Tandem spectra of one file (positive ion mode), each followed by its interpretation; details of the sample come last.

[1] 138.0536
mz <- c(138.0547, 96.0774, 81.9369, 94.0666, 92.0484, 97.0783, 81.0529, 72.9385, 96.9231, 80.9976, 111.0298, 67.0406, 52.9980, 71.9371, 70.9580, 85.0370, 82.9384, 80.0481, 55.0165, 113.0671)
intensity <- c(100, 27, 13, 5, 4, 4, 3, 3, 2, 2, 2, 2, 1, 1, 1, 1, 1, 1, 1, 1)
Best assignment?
Tentative composition C7H8NO2+. RT = 45 s

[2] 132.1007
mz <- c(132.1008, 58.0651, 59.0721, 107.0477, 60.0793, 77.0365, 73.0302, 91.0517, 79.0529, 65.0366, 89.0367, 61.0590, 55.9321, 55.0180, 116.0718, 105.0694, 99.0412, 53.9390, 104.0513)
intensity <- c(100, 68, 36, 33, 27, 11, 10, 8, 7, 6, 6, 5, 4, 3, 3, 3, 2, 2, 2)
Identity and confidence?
Composition C6H14NO2+; not identified further. This scan alone may not settle the call. RT = 57 s.
Candidates, with the chance of each: (2-hydroxy-3-oxopropyl)-trimethylazanium, C[N+](C)(C)CC(O)C=O as [M]+: 16% | Beta-alanine betaine, C[N+](C)(C)CCC(=O)[O-] as [M+H]+: 7% | none of these: 77%
Assigned peaks: 132.1008: precursor | 116.0718: C5H10NO2+ | 79.0529: C6H7+ | 60.0793: C3H10N+ | 58.0651: C3H8N+ | 55.0180: C3H3O+

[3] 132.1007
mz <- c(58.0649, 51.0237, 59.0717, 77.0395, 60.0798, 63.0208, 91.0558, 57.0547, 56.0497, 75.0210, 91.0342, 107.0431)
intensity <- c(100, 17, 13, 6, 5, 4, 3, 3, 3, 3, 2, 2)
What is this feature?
C6H14NO2+; most likely C6H13NO2 as [M+H]+. No structure assigned. RT = 59 s.
Candidates, with the chance of each: Alanine betaine, CC(C(=O)[O-])[N+](C)(C)C as [M+H]+: 29% | (2-methoxy-2-oxoethyl)-trimethylazanium, COC(=O)C[N+](C)(C)C as [M]+: 7% | Beta-alanine betaine, C[N+](C)(C)CCC(=O)[O-] as [M+H]+: 4% | (3-hydroxy-2-oxopropyl)-trimethylazanium, C[N+](C)(C)CC(=O)CO as [M]+: 4% | none of these: 56%
Assigned peaks: 60.0798: C3H10N+ | 58.0649: C3H8N+ | 51.0237: C4H3+

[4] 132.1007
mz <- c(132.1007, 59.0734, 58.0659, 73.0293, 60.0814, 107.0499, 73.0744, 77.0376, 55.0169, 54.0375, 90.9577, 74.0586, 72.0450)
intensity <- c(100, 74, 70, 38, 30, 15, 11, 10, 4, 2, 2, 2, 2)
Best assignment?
C6H14NO2+; most likely C6H13NO2 as [M+H]+. No structure assigned. RT = 63 s.
Candidates for C6H13NO2 [M+H]+, with the chance of each: Beta-alanine betaine, C[N+](C)(C)CCC(=O)[O-]: 56% | none of these: 44%
Assigned peaks: 132.1007: precursor | 73.0293: C3H5O2+ | 60.0814: C3H10N+ | 58.0659: C3H8N+ | 55.0169: C3H3O+

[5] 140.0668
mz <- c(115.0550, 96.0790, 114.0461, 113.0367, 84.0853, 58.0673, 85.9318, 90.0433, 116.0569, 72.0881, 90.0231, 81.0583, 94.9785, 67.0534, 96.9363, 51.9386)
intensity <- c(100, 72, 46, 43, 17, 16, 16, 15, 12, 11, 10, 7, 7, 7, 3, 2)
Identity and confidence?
Tentative composition C5H11NNaO2+. This scan alone may not settle the call. Much of the strong signal is not assigned to this ion. RT = 64 s

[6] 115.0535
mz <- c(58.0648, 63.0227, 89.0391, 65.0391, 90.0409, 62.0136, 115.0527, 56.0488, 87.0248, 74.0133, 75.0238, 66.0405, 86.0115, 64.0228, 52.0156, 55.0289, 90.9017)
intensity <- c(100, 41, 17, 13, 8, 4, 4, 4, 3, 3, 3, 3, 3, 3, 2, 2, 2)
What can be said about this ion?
Tentative composition C9H7+. May be an in-source fragment. Much of the strong signal is not assigned to this ion. RT = 65 s

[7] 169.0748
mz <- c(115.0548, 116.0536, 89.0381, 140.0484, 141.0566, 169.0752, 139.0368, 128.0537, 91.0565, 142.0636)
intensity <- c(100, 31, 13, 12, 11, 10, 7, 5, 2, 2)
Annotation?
Tentatively Norharman, c1ccc2c(c1)[nH]c1cnccc12 (C11H8N2, [M+H]+). Class: Indoles and derivatives. RT = 67 s.
Candidates for C11H8N2 [M+H]+, with the chance of each: Norharman, c1ccc2c(c1)[nH]c1cnccc12: 58% | 5-Carboline, c1ccc2c(c1)[nH]c1ccncc12: 5% | none of these: 37%
Assigned peaks: 169.0752: precursor | 140.0484: C10H6N+ | 115.0548: C9H7+ | 89.0381: C7H5+

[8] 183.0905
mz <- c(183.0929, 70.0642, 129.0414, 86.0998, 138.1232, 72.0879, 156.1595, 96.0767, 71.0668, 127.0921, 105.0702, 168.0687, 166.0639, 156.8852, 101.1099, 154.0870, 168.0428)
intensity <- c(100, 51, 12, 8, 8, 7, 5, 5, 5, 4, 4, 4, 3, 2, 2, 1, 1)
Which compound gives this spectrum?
Composition C12H11N2+; not identified further. This scan alone may not settle the call. RT = 70 s

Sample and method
Sample origin: Antarctic bacteria
MS platform: Agilent QTOF
Treatment: sodium nitroprusside (SNP)
Dataset: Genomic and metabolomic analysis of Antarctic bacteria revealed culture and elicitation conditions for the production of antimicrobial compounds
